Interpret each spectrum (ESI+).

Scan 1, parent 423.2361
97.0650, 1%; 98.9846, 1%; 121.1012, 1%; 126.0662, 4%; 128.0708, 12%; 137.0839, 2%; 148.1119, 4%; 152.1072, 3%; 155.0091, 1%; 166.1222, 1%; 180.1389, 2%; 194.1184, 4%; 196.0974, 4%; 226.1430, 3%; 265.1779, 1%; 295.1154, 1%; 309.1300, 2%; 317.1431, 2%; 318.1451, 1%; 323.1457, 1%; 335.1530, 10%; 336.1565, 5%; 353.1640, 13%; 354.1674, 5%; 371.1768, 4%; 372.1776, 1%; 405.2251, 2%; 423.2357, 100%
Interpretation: Ion formula probably C21H36NaO7+. Another ion of the same compound would help confirm this. Retention 3.1 min.

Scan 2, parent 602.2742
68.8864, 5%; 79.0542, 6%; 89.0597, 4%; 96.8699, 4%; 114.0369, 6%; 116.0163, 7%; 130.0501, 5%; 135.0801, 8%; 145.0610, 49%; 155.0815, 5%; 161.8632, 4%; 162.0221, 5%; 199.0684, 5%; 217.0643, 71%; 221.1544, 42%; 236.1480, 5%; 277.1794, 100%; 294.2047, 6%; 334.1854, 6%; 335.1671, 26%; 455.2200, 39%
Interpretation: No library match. Formula: undetermined. Low-mass fragments fit 130.0501 C5H8NO3+, 79.0542 C6H7+. Retention 2.7 min.

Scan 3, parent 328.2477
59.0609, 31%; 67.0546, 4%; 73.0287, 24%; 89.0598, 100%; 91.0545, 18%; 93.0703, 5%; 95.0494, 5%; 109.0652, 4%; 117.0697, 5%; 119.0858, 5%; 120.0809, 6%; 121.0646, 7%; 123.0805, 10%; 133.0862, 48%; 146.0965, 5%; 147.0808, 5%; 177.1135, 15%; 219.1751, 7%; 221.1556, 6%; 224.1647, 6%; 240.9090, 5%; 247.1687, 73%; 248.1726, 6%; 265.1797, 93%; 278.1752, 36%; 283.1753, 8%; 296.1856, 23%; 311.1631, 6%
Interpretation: Fragments: 265.1797 C16H25O3+, 247.1687 C16H23O2+, 73.0287 C3H5O2+. Ion formula probably C18H34NO4+. (p = 0.61). Retention 2.9 min.

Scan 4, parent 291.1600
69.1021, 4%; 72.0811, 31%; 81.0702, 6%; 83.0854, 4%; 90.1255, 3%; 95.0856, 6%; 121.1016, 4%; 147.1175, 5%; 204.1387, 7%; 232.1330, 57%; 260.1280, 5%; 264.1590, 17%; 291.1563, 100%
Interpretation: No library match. Formula: undetermined. Low-mass fragments fit 147.1175 C11H15+, 121.1016 C9H13+, 95.0856 C7H11+, 81.0702 C6H9+, 72.0811 C4H10N+. Retention 2.6 min.

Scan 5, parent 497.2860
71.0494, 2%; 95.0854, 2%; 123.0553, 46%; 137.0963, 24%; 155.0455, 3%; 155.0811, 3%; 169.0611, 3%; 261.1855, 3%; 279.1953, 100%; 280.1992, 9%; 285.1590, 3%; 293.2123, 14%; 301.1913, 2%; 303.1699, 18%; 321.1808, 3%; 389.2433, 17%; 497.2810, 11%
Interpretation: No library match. Ranked ion formulas (unconfirmed): C25H41N2O8+ 0.15. Retention 3.0 min.

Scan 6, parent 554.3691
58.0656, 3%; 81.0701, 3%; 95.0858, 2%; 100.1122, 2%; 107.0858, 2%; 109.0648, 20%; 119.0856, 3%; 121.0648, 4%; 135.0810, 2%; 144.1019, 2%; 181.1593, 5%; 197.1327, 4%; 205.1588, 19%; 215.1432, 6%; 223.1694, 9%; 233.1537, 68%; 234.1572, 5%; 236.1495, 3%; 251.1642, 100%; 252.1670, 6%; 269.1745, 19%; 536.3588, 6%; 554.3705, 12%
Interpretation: Main product ions: 269.1745 C15H25O4+, 251.1642 C15H23O3+, 233.1537 C15H21O2+, 223.1694 C14H23O2+, 205.1588 C14H21O+, 109.0648 C7H9O+. Ion formula probably C30H52NO8+. (p = 0.88). Retention 3.2 min.

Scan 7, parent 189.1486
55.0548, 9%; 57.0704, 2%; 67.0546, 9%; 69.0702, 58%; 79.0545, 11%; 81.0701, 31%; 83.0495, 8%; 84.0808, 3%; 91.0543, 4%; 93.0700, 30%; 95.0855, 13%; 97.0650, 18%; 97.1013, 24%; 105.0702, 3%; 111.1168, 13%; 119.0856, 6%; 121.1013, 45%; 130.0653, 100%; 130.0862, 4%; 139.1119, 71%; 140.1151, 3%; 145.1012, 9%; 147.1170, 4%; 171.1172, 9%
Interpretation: Assigned ions: 139.1119 C9H15O+, 69.0702 C5H9+. C10H21O3+; most likely C10H20O3 as [M+H]+. No structure assigned. Likely class: Fatty Acyls. (p = 0.94). Retention 3.0 min.
Structure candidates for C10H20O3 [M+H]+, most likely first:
  0.29 Methyl 9-hydroxynonanoate, COC(=O)CCCCCCCCO
  0.71 none of these

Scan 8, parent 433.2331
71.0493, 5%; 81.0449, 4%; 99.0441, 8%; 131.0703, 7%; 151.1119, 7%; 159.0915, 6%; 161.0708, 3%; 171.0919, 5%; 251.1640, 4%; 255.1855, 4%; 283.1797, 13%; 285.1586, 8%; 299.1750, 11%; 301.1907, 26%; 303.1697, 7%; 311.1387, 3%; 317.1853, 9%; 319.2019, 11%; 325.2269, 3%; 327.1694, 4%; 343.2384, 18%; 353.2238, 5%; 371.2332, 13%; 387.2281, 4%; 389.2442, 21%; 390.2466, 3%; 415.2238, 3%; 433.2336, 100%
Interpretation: Fragments: 389.2442 C22H33N2O4+, 343.2384 C21H31N2O2+, 301.1907 C18H25N2O2+. C23H33N2O6+; most likely C23H32N2O6 as [M+H]+. No structure assigned. (p = 0.84). Retention 2.6 min.

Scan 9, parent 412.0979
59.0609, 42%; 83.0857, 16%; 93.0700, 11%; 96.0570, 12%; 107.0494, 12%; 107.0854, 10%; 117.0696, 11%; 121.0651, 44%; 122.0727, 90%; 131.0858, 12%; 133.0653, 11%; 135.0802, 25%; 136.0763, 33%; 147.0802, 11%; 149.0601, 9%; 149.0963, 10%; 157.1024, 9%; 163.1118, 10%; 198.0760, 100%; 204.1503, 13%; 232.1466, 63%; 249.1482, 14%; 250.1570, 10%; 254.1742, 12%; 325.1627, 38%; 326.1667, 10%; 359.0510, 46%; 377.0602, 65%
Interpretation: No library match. Formula: undetermined. Mass differences fit H2O + NH3 to 377.0602. Low-mass fragments fit 136.0763 C8H10NO+, 131.0858 C10H11+, 93.0700 C7H9+, 83.0857 C6H11+, 59.0609 C2H7N2+. Commonly read as 136.0763 (tyrosine immonium), though other structures fit. Retention 3.1 min.

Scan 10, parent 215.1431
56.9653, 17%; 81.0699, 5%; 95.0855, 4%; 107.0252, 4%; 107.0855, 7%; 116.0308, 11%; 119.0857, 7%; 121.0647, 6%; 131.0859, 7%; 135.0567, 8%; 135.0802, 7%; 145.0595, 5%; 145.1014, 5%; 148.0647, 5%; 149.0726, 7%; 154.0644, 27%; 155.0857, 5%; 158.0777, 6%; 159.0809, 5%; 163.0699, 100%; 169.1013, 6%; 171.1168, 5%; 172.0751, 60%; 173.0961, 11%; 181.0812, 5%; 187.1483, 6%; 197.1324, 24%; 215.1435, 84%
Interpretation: Fragment formulas: 197.1324 C15H17+, 173.0961 C12H13O+, 131.0859 C10H11+. The ion is C15H19O+. Some main peaks are unassigned, so the spectrum may be mixed. Retention 3.2 min.

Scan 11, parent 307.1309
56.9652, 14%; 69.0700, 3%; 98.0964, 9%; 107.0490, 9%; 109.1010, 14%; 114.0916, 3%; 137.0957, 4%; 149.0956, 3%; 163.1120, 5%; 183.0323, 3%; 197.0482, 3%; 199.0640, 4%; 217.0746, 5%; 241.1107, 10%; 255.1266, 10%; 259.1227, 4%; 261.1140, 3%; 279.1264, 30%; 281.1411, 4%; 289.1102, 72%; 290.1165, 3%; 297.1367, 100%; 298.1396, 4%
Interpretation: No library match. Formula: undetermined. Low-mass fragments fit 109.1010 C8H13+, 98.0964 C6H12N+. Retention 3.2 min.

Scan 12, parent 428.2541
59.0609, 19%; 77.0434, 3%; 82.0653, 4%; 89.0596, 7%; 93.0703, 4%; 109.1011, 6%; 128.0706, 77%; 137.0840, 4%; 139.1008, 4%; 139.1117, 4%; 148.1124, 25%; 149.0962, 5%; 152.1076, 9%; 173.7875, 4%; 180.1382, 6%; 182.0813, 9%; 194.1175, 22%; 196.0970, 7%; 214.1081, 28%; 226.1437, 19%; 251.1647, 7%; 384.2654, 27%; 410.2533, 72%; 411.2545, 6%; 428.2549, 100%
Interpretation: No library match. Formula: undetermined. Mass differences fit CO2 to 384.2654. Low-mass fragments fit 152.1076 C9H14NO+, 148.1124 C10H14N+, 109.1011 C8H13+, 89.0596 C4H9O2+, 59.0609 C2H7N2+. Retention 2.6 min.

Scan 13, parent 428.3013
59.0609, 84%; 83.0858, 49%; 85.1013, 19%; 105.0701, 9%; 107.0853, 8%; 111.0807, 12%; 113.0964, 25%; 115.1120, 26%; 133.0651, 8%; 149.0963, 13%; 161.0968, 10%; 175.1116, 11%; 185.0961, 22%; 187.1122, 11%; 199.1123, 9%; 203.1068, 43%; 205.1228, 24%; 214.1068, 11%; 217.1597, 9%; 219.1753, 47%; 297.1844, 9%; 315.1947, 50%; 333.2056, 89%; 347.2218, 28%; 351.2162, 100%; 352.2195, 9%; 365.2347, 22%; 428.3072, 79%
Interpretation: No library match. Formula: undetermined. Low-mass fragments fit 107.0853 C8H11+, 105.0701 C8H9+, 85.1013 C6H13+, 83.0858 C6H11+, 59.0609 C2H7N2+. Retention 2.9 min.

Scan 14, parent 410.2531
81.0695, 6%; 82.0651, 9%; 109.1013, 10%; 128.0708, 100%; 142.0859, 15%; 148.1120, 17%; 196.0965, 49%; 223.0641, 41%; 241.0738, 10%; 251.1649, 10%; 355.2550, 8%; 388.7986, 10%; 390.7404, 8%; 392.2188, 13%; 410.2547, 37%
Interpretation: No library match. Ranked ion formulas (unconfirmed): C22H36NO6+ 0.54. Low-mass fragments fit 148.1120 C10H14N+, 109.1013 C8H13+, 82.0651 C5H8N+, 81.0695 C6H9+. Retention 2.7 min.

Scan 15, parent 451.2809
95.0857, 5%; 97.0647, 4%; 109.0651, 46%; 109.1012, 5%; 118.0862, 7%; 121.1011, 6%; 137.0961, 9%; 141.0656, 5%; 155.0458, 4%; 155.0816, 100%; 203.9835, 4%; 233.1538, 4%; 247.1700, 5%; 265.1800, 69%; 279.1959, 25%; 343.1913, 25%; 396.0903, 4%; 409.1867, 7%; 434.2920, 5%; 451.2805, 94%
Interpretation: Ion formula probably C24H39N2O6+. A better scan would help confirm this. (p = 0.78). Retention 3.0 min.
Structure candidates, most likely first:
  0.11 CCOC1OC(C(=O)NCC2CC2)=CC(c2ccccc2)C1CCOCCOCCO as [M+NH4]+
  0.04 COCN1CC(OC(=O)COc2ccc(C(CC(C)C)C(C)C)cc2)CN(COC)C1=O as [M+H]+
  0.85 none of these

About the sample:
Source given for the study: environmental samples
Acquired on: Q Exactive
Preparation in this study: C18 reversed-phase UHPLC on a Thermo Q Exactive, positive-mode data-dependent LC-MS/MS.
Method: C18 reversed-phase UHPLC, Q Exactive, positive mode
Title: EMP 500 Metabolomics
